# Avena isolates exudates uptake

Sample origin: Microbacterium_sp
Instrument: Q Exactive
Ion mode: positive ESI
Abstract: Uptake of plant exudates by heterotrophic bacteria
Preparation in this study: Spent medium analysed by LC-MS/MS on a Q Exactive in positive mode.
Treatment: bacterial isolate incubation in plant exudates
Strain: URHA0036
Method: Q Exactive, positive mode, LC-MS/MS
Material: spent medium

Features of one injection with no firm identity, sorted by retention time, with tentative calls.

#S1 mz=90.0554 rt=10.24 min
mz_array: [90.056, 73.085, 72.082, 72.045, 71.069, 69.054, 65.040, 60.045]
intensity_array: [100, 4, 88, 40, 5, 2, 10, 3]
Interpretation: No confident formula. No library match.

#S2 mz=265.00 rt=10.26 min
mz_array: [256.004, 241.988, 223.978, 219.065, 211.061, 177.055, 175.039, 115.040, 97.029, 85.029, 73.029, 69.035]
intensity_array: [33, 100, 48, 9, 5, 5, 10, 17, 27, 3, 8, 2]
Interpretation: No confident formula. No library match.

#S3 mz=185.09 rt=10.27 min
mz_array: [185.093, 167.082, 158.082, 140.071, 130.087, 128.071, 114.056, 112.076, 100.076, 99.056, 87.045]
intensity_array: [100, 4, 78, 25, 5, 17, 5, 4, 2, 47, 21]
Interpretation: Fragments with one fitting formula: 130.087 C6H12NO2+, 87.045 C4H7O2+. No confident formula. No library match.

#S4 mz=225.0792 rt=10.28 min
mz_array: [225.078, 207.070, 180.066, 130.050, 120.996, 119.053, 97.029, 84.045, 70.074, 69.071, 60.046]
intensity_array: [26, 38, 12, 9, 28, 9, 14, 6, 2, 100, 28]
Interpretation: Fragments with one fitting formula: 84.045 C4H6NO+. No confident formula. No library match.

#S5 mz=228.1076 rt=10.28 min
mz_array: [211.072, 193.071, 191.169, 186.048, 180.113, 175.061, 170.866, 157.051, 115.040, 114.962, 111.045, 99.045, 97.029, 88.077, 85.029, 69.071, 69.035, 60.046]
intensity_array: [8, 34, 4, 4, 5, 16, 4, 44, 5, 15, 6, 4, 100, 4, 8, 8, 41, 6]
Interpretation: Fragments with one fitting formula: 111.045 C6H7O2+, 97.029 C5H5O2+, 85.029 C4H5O2+. No confident formula. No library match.

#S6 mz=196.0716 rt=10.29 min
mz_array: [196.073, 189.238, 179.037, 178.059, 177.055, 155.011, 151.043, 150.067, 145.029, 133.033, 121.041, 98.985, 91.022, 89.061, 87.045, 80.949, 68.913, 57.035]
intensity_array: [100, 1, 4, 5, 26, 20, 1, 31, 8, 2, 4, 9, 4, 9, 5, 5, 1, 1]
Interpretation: Fragments with one fitting formula: 89.061 C4H9O2+. Often a marker: 89.061 (polyethylene glycol unit); isomers are possible. No confident formula. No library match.

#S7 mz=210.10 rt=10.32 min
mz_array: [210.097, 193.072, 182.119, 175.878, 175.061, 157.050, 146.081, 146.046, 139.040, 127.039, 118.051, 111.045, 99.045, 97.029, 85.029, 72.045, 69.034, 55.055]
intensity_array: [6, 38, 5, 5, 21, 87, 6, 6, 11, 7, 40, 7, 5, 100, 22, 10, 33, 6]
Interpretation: Fragments with one fitting formula: 139.040 C7H7O3+, 72.045 C3H6NO+. No confident formula. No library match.

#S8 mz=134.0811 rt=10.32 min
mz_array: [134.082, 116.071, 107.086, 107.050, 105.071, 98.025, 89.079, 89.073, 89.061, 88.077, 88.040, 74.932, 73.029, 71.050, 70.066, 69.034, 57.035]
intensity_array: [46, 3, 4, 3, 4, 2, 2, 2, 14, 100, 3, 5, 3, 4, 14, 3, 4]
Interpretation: Fragments with one fitting formula: 89.061 C4H9O2+, 88.077 C4H10NO+. No confident formula. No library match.

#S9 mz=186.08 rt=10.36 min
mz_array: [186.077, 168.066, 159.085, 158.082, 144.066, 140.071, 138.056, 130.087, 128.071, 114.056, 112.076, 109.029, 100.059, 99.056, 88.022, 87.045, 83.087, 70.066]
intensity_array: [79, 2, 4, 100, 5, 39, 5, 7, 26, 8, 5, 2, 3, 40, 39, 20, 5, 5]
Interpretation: No confident formula. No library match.

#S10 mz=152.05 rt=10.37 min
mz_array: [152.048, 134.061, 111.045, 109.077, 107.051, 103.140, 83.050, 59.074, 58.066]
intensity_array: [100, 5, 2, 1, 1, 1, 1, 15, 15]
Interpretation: No confident formula. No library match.

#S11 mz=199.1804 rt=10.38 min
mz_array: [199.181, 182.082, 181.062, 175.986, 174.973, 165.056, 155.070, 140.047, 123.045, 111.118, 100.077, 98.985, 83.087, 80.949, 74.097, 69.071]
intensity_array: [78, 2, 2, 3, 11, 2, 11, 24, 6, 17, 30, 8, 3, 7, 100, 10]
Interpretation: Fragments with one fitting formula: 111.118 C8H15+, 100.077 C5H10NO+, 74.097 C4H12N+. No confident formula. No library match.

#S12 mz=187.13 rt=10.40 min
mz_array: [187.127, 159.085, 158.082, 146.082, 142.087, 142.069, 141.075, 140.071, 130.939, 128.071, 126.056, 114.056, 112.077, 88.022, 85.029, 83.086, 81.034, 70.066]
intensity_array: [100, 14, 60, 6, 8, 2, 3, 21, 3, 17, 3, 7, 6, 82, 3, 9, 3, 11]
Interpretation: No confident formula. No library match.

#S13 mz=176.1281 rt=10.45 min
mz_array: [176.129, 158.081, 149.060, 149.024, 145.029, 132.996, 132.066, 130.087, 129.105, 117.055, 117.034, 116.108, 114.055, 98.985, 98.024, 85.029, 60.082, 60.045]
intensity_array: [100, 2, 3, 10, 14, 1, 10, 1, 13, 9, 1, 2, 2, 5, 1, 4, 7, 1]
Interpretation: Fragments with one fitting formula: 132.066 C5H10NO3+, 117.055 C5H9O3+, 116.108 C6H14NO+. No confident formula. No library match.

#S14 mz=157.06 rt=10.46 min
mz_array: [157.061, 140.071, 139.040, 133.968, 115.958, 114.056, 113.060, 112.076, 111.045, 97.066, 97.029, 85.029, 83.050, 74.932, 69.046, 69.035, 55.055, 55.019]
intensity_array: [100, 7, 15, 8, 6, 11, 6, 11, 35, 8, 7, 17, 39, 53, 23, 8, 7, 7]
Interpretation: Fragments with one fitting formula: 114.056 C5H8NO2+, 113.060 C6H9O2+, 111.045 C6H7O2+, 97.029 C5H5O2+, 85.029 C4H5O2+, 83.050 C5H7O+, 69.035 C4H5O+. No confident formula. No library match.

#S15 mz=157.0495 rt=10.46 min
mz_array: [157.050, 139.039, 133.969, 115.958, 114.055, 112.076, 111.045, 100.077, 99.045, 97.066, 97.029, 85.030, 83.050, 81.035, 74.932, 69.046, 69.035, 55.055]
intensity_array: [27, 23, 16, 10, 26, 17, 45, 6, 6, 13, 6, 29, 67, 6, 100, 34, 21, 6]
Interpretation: Fragments with one fitting formula: 139.039 C7H7O3+, 111.045 C6H7O2+, 99.045 C5H7O2+, 97.066 C6H9O+, 97.029 C5H5O2+, 85.030 C4H5O2+, 83.050 C5H7O+, 81.035 C5H5O+. No confident formula. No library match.

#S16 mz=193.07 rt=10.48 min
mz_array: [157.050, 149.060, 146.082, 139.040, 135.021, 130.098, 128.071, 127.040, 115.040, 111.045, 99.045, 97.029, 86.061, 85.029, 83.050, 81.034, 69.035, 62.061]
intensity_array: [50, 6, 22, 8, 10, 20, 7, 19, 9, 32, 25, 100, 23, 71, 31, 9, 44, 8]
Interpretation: Fragments with one fitting formula: 128.071 C6H10NO2+, 127.040 C6H7O3+, 115.040 C5H7O3+, 99.045 C5H7O2+, 86.061 C4H8NO+, 85.029 C4H5O2+, 83.050 C5H7O+, 81.034 C5H5O+. No confident formula. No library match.

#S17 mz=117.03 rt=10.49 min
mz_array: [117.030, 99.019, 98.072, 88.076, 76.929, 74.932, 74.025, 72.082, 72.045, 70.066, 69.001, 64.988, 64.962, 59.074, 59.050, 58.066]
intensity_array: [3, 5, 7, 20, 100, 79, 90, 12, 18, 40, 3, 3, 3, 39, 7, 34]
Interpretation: Fragments with one fitting formula: 99.019 C3H3N2O2+, 74.025 C2H4NO2+. No confident formula. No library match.

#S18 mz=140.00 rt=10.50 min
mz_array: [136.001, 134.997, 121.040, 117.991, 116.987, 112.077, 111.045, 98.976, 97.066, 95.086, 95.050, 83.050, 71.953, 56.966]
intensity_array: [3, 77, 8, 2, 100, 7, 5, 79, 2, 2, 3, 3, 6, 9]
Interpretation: Likely inorganic or metal-containing ion. Confidence 0.80.

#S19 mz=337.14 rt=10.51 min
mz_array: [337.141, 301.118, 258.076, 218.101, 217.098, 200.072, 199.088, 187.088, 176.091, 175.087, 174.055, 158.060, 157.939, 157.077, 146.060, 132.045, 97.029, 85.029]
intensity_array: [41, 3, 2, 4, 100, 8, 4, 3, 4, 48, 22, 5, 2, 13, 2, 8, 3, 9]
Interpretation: Fragments with one fitting formula: 157.077 C10H9N2+, 85.029 C4H5O2+. No confident formula. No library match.

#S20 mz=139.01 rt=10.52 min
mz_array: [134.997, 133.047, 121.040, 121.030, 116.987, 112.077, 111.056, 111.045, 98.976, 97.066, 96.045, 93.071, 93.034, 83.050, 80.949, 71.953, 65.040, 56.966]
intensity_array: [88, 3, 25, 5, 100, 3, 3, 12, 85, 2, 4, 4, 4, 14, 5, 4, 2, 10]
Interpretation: Likely inorganic or metal-containing ion. Confidence 0.80.

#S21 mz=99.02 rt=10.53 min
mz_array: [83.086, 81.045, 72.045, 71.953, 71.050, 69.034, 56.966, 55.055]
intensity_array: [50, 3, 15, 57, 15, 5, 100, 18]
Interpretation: No confident formula. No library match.

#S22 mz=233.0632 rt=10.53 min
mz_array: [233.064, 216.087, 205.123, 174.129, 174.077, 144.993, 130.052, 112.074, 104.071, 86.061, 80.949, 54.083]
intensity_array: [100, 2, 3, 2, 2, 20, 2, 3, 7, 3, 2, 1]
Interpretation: No confident formula. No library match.

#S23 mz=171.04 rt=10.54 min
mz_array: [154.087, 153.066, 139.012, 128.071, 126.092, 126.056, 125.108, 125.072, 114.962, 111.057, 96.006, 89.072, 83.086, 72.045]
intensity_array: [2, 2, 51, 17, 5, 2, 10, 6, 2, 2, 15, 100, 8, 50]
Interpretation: No confident formula. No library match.

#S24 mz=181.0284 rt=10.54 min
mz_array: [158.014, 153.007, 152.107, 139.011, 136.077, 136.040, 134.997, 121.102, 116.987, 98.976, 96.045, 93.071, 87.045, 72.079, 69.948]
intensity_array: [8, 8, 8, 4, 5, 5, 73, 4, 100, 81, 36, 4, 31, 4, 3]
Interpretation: Probably not a sample metabolite as such: calcium adduct ion, CaC6H9N2O2+. Confidence 0.89.

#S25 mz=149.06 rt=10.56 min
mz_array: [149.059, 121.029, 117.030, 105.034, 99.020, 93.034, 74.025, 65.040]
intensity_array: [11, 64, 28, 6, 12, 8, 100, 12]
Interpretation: Fragments with one fitting formula: 93.034 C6H5O+. No confident formula. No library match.
